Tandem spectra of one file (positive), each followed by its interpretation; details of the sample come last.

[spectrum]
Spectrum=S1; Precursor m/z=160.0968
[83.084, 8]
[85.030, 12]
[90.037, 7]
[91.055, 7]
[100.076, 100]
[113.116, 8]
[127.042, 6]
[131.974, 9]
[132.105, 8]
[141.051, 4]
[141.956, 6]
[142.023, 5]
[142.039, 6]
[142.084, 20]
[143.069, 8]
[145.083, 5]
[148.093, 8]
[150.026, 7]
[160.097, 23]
C7H14NO3+; most likely C7H13NO3 as [M+H]+. No structure assigned. Observed at 0.9 min.
Chance of each structure for C7H13NO3 [M+H]+: 17% C2:0 N-Acyl 5-aminovaleric acid, CC(=O)NCCCCC(=O)O | 5% methyl 5-(hydroxymethyl)pyrrolidine-2-carboxylate, COC(=O)C1CCC(CO)N1 | 78% not listed
Peak formulas, by exact mass: m/z 100.076 C5H10NO+ (loss of C2H4O2) | m/z 160.097 C7H14NO3+ (precursor)

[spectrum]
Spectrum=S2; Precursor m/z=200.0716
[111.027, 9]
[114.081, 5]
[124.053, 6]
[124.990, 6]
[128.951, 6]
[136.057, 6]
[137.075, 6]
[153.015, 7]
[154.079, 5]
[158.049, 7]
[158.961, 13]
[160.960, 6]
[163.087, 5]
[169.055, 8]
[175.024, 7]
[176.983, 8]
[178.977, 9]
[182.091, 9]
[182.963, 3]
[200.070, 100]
Ion formula probably C7H15NNaO2S+. This ion alone may not settle the call. Observed at 1.1 min.

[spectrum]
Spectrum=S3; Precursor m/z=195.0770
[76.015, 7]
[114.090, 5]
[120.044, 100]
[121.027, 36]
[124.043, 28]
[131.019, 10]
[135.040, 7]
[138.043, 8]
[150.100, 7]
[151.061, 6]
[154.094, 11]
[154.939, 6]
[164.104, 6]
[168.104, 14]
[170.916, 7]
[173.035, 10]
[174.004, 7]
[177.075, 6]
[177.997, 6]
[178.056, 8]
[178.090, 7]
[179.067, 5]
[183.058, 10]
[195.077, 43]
Tentatively 4-Aminohippuric acid, Nc1ccc(C(=O)NCC(=O)O)cc1 or a related isomer (C9H10N2O3, [M+H]+). Observed at 0.9 min.
Chance of each structure for C9H10N2O3 [M+H]+: 44% 4-Aminohippuric acid, Nc1ccc(C(=O)NCC(=O)O)cc1 | 4% 4-pyridylacetylglycine, O=C(O)CNC(=O)Cc1ccncc1 | 52% not listed
Peak formulas, by exact mass: m/z 120.044 C7H6NO+ (loss of C2H5NO2) | m/z 121.027 C7H5O2+ (loss of C2H6N2O) | m/z 195.077 C9H11N2O3+ (precursor)

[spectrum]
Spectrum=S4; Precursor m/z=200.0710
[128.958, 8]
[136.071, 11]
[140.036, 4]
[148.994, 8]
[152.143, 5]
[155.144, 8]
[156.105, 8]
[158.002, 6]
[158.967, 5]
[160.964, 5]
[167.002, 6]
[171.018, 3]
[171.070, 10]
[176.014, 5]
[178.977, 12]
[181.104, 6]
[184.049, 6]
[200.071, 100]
Ion formula probably C7H15NNaO2S+. This ion alone may not settle the call. Observed at 1.0 min.

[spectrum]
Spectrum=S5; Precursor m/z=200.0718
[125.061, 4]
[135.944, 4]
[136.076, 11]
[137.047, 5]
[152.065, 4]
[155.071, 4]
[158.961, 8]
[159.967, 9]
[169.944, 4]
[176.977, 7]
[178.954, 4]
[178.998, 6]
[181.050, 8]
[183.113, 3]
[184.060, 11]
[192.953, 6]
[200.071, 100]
Ion formula probably C7H15NNaO2S+. This ion alone may not settle the call. Observed at 1.1 min.

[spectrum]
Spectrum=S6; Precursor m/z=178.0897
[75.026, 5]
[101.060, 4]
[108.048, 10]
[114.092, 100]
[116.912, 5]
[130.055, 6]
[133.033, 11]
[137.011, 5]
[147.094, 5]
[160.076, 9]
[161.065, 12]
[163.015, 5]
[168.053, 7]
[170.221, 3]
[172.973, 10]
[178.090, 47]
C7H16NO2S+; most likely C7H15NO2S as [M+H]+. No structure assigned. A better scan would help confirm this. Observed at 1.1 min.
Peak formulas, by exact mass: m/z 75.026 C3H7S+ (loss of C4H9NO2) | m/z 101.060 C5H9O2+ (loss of C2H7NS) | m/z 108.048 C3H10NOS+ (loss of C4H6O) | m/z 114.092 C6H12NO+ (loss of CH4OS) | m/z 178.090 C7H16NO2S+ (precursor)

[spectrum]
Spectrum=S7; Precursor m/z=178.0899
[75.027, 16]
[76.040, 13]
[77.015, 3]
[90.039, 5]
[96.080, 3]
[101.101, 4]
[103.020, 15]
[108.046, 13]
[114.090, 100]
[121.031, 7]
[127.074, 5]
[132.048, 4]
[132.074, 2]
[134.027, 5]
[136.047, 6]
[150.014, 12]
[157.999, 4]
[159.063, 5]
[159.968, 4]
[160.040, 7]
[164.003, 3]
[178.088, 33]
Ion formula probably C7H16NO2S+. Observed at 0.9 min.
Peak formulas, by exact mass: m/z 75.027 C3H7S+ (loss of C4H9NO2) | m/z 76.040 C2H6NO2+ (loss of C5H10S) | m/z 103.020 C4H7OS+ (loss of C3H9NO) | m/z 108.046 C3H10NOS+ (loss of C4H6O) | m/z 114.090 C6H12NO+ (loss of CH4OS) | m/z 121.031 C4H9O2S+ (loss of C3H7N) | m/z 132.048 C5H10NOS+ (loss of C2H6O) | m/z 134.027 C4H8NO2S+ (loss of C3H8) | m/z 178.088 C7H16NO2S+ (precursor)

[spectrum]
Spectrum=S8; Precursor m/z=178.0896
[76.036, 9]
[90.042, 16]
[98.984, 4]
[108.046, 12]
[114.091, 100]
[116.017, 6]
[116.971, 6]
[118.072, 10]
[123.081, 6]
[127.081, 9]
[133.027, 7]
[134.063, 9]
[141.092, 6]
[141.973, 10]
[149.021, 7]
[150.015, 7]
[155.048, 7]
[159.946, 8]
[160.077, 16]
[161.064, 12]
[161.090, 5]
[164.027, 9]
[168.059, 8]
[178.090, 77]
Ion formula probably C7H16NO2S+. Observed at 1.0 min.
Peak formulas, by exact mass: m/z 108.046 C3H10NOS+ (loss of C4H6O) | m/z 114.091 C6H12NO+ (loss of CH4OS) | m/z 116.017 C4H6NOS+ (loss of C3H10O) | m/z 134.063 C5H12NOS+ (loss of C2H4O) | m/z 178.090 C7H16NO2S+ (precursor)

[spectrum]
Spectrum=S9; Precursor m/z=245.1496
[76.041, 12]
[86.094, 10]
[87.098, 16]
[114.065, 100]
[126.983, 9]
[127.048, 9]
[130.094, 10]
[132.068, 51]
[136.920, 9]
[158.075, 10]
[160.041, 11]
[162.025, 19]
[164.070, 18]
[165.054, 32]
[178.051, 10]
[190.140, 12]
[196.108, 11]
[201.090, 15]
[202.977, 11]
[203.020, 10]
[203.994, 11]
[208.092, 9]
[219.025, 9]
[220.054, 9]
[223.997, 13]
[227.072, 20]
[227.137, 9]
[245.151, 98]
Ion formula probably C11H21N2O4+. The call may need more than this one scan. Observed at 0.8 min.

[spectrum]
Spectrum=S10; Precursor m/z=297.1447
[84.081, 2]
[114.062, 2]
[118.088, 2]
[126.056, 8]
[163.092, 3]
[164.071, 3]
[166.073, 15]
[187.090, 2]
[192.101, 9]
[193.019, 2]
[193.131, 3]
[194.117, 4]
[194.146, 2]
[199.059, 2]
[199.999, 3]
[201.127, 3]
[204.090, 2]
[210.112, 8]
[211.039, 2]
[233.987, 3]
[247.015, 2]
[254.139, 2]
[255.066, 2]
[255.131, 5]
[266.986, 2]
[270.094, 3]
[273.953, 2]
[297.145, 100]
Tentative formulas, best first: C14H21N2O5+, score 0.22. Losses from the precursor: HNCO to 254.139. Fragments with one fitting formula: 126.056 C6H8NO2+, 84.081 C5H10N+. Observed at 1.1 min.

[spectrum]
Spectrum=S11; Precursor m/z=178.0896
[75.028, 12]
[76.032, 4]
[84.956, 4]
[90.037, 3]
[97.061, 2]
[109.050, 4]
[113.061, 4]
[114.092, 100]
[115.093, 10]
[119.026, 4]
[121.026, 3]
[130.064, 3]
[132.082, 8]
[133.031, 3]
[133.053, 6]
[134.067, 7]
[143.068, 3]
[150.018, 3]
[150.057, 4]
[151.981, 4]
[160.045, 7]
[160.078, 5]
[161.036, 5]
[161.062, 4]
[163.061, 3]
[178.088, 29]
Ion formula probably C7H16NO2S+. Observed at 0.9 min.
Peak formulas, by exact mass: m/z 114.092 C6H12NO+ (loss of CH4OS) | m/z 160.078 C7H14NOS+ (loss of H2O) | m/z 178.088 C7H16NO2S+ (precursor)

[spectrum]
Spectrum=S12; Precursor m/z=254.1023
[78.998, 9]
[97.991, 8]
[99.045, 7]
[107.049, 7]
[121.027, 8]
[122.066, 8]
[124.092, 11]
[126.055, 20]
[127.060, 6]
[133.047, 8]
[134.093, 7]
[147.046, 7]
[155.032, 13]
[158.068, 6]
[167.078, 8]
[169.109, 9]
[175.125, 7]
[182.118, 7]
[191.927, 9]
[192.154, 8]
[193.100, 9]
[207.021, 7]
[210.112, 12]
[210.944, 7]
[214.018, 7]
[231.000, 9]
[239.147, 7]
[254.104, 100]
Losses from the precursor: CO2 to 210.112. Fragments with one fitting formula: 99.045 C5H7O2+. Observed at 0.9 min.

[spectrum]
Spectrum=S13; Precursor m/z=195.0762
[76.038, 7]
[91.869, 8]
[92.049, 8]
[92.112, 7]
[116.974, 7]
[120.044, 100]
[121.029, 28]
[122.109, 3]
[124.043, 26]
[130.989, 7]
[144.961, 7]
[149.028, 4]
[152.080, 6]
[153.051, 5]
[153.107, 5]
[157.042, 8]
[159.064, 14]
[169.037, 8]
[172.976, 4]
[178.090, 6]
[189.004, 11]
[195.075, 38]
Tentatively 4-Aminohippuric acid, Nc1ccc(C(=O)NCC(=O)O)cc1 (C9H10N2O3, [M+H]+). Observed at 0.9 min.
Chance of each structure for C9H10N2O3 [M+H]+: 54% 4-Aminohippuric acid, Nc1ccc(C(=O)NCC(=O)O)cc1 | 5% 4-pyridylacetylglycine, O=C(O)CNC(=O)Cc1ccncc1 | 41% not listed
Peak formulas, by exact mass: m/z 76.038 C2H6NO2+ (loss of C7H5NO) | m/z 92.049 C6H6N+ (loss of C3H5NO3) | m/z 120.044 C7H6NO+ (loss of C2H5NO2) | m/z 121.029 C7H5O2+ (loss of C2H6N2O) | m/z 195.075 C9H11N2O3+ (precursor)

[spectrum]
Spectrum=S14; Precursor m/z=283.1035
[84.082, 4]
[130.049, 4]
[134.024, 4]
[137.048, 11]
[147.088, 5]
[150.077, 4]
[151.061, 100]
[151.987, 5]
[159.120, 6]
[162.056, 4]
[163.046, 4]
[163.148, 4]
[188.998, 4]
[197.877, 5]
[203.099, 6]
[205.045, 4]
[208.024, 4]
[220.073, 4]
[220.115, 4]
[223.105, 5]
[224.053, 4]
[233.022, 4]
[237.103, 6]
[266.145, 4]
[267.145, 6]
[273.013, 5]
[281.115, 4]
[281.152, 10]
Tentative formulas, best first: C11H15N4O5+, score 0.14. Losses from the precursor: C5H8O4 to 151.061. Observed at 1.0 min.

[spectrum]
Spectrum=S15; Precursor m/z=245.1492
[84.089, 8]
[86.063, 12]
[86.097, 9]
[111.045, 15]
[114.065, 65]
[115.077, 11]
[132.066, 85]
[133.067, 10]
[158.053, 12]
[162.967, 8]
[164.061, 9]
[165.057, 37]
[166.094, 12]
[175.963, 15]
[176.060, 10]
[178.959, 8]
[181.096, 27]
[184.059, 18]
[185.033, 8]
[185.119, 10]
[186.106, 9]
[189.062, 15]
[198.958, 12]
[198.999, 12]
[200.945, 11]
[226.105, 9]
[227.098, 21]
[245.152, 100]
Fragments with one fitting formula: 132.066 C5H10NO3+, 86.097 C5H12N+. Observed at 0.9 min.

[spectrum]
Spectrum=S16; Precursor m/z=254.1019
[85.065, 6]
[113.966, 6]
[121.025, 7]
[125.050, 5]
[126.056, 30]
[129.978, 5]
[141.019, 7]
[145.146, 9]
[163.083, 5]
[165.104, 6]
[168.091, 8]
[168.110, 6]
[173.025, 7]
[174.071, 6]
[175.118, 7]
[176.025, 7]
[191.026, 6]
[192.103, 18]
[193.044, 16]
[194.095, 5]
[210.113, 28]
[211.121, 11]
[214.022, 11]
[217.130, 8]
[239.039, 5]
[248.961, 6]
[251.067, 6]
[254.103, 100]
Tentative formulas, best first: C12H16NO5+, score 0.32. Losses from the precursor: CO2 to 210.113. Fragments with one fitting formula: 126.056 C6H8NO2+. Observed at 0.9 min.

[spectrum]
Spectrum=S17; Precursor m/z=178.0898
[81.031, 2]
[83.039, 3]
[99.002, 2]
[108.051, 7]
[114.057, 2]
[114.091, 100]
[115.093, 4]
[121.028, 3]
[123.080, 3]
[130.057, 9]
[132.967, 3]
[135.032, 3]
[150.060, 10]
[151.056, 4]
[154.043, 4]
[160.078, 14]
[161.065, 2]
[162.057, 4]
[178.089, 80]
C7H16NO2S+; most likely C7H15NO2S as [M+H]+. No structure assigned. Observed at 1.1 min.
Peak formulas, by exact mass: m/z 114.091 C6H12NO+ (loss of CH4OS) | m/z 160.078 C7H14NOS+ (loss of H2O) | m/z 178.089 C7H16NO2S+ (precursor)

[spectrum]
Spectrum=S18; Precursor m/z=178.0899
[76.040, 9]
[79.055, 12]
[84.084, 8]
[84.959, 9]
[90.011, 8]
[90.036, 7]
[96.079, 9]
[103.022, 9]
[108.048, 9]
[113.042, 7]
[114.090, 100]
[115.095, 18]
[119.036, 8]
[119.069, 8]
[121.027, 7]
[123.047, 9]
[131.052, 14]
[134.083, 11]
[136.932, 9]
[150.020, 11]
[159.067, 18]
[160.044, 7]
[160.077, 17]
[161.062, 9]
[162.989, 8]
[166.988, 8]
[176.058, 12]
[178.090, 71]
Ion formula probably C7H16NO2S+. Observed at 0.9 min.

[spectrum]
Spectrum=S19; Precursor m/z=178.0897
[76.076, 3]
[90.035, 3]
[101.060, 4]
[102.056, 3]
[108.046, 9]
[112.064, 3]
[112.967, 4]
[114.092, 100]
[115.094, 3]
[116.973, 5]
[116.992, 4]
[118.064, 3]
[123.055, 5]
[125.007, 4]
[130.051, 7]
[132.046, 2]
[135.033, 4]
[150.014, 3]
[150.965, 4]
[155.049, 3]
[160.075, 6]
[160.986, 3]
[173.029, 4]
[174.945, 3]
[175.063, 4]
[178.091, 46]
C7H16NO2S+; most likely C7H15NO2S as [M+H]+. No structure assigned. Observed at 1.1 min.
Peak formulas, by exact mass: m/z 108.046 C3H10NOS+ (loss of C4H6O) | m/z 114.092 C6H12NO+ (loss of CH4OS) | m/z 178.091 C7H16NO2S+ (precursor)

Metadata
Species: Mus musculus
Mass spectrometer: Bruker impact HD (Q-TOF)
Preparation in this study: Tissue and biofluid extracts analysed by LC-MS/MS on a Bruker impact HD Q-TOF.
Time: embryonic day 17.5
Treatment: poly(I:C) (maternal immune stimulation)
Material: urine
Title: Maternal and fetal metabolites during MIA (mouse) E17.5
